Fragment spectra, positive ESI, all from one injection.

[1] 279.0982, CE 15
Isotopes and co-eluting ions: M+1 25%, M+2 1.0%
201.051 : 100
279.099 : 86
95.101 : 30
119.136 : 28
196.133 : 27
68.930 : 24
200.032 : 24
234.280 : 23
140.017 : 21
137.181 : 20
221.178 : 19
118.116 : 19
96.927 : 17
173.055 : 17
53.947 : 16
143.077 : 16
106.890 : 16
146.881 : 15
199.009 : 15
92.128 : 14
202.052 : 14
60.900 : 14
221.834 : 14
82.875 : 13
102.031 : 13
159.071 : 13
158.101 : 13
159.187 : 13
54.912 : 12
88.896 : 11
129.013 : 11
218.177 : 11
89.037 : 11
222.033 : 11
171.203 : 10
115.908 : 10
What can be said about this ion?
Precursor loses C6H6 to 201.051. No formula scored well. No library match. Elutes at 594 s.

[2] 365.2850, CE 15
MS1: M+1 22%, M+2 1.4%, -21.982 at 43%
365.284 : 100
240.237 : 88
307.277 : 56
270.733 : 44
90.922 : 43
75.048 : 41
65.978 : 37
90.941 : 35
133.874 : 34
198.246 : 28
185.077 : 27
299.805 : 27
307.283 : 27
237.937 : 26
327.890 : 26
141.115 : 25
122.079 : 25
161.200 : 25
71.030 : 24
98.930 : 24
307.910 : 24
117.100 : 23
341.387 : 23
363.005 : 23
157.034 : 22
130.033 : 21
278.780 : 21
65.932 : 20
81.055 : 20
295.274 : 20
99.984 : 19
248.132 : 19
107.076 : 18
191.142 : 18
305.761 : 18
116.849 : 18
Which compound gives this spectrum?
No formula scored well. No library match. Elutes at 599 s.

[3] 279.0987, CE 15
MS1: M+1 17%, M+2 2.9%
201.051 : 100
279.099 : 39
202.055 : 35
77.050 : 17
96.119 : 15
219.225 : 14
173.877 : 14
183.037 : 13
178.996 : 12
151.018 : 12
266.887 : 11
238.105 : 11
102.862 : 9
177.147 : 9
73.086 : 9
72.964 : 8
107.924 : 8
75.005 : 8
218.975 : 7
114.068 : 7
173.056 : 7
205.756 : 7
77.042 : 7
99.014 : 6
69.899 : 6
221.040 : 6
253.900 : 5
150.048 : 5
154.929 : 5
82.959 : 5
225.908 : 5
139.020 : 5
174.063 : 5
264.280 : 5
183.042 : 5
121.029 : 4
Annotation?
Precursor loses C6H6 to 201.051. Tentative formulas, best first: C13H15N2O5+, score 0.13. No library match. Elutes at 604 s.

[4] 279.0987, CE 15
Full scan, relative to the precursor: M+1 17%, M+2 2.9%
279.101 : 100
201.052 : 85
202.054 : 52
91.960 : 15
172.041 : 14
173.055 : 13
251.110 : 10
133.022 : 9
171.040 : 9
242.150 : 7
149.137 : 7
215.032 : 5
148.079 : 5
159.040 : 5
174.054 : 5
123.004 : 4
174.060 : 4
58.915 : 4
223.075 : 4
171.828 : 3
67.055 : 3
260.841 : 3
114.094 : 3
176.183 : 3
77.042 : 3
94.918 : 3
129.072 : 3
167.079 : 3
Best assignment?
Precursor loses C6H6 to 201.052. No formula scored well. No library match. Elutes at 604 s.

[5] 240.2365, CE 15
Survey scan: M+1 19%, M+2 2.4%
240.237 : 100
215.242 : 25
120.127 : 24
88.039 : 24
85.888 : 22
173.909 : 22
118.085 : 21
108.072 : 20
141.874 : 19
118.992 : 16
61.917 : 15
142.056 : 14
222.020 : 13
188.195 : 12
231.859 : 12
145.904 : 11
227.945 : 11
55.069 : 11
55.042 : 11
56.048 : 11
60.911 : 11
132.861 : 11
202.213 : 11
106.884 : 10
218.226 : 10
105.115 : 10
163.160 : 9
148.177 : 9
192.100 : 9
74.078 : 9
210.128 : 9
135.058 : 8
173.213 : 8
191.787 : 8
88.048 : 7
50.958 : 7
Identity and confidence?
No formula scored well. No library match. Elutes at 609 s.

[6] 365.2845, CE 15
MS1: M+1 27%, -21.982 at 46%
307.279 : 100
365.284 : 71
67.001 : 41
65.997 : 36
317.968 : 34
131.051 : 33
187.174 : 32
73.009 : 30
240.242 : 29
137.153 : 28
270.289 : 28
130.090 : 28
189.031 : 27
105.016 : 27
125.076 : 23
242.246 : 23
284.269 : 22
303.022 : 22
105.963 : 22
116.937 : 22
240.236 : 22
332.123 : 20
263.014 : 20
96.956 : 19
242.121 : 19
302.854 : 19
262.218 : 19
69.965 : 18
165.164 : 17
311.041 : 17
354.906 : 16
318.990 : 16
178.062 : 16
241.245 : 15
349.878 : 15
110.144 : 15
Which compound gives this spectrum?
No formula scored well. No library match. Elutes at 609 s.

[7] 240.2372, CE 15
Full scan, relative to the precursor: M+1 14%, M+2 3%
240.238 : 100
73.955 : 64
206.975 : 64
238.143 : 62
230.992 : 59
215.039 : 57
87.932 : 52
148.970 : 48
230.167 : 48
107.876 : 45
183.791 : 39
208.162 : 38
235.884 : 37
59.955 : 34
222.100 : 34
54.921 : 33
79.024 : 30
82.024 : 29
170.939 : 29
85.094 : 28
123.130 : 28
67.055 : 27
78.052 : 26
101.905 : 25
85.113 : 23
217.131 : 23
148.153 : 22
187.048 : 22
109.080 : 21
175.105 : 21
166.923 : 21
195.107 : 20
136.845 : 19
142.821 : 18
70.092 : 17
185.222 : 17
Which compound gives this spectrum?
No formula scored well. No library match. Elutes at 619 s.

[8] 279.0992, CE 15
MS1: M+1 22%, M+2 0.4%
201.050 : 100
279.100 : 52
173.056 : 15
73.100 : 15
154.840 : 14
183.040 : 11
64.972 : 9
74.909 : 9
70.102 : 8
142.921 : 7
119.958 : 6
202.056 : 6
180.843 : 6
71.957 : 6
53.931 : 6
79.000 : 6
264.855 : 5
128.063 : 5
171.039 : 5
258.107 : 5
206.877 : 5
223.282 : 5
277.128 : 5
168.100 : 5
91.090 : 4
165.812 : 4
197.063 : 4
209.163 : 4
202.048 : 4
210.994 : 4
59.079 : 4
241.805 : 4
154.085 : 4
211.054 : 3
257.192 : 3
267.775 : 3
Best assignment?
Precursor loses C6H6 to 201.050. Tentative formulas, best first: C11H20O6P+, score 0.15. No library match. Elutes at 624 s.

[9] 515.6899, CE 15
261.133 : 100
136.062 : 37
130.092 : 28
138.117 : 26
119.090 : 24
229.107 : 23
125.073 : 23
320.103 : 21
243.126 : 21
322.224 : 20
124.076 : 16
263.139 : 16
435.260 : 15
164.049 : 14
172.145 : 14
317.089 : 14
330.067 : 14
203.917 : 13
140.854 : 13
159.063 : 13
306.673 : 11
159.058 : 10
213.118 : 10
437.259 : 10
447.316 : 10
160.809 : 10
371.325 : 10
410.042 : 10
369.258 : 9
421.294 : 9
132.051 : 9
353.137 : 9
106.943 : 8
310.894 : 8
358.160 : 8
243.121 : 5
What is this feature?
Reads as multiply charged ion. Another ion of the same compound would help confirm this. Confidence 0.90. Elutes at 643 s.

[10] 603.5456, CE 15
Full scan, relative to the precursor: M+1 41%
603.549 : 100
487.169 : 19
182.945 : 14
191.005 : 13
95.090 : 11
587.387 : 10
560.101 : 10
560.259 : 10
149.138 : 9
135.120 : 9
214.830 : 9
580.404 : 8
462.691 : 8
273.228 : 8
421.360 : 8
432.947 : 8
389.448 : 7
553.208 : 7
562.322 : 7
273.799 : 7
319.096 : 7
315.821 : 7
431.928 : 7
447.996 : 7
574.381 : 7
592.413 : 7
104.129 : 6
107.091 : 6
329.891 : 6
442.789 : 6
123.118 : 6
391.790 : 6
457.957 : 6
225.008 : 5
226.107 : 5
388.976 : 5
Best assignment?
No formula scored well. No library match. Elutes at 649 s.

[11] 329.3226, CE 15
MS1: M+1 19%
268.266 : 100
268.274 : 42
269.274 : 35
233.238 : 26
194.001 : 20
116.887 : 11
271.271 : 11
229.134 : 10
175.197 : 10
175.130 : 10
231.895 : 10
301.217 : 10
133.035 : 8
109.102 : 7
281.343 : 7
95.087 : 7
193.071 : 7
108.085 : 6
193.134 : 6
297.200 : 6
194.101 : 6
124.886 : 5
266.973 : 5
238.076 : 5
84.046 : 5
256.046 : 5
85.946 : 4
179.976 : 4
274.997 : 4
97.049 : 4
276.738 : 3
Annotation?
No formula scored well. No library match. Elutes at 651 s.

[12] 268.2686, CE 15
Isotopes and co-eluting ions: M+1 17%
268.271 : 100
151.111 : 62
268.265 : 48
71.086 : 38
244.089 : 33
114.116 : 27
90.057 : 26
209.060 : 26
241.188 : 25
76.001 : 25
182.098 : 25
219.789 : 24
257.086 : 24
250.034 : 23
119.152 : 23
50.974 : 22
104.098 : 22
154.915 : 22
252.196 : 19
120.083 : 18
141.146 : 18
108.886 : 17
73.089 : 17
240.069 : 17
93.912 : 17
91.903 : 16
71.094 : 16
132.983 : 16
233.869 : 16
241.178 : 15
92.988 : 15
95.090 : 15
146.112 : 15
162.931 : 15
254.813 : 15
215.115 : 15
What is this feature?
No formula scored well. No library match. Elutes at 652 s.

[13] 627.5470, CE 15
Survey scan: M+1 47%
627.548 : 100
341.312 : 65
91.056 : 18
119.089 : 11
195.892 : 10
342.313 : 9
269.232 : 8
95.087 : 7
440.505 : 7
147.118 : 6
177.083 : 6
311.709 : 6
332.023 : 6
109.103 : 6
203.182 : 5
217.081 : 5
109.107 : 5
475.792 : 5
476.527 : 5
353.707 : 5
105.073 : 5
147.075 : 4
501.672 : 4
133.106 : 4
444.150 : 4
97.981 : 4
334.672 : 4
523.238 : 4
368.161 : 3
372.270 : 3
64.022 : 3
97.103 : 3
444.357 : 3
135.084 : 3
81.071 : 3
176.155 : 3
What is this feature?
No formula scored well. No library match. Elutes at 654 s.

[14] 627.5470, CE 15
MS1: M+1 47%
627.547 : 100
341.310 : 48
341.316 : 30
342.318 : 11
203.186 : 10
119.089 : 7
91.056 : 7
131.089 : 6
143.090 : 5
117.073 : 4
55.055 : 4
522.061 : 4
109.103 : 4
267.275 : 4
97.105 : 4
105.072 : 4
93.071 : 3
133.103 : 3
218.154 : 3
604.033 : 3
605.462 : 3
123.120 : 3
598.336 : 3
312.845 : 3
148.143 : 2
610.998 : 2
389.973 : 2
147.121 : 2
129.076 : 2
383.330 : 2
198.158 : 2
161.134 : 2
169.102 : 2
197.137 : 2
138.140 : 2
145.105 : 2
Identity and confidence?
No formula scored well. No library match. Elutes at 654 s.

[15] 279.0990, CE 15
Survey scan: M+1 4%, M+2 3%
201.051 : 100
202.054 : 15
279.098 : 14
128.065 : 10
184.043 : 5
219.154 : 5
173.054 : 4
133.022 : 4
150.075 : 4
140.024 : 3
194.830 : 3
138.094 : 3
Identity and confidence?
Precursor loses C6H6 to 201.051. Tentative formulas, best first: C10H19N2O5S+, score 0.10. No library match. Elutes at 656 s.

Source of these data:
MS platform: Waters SYNAPT G2-S
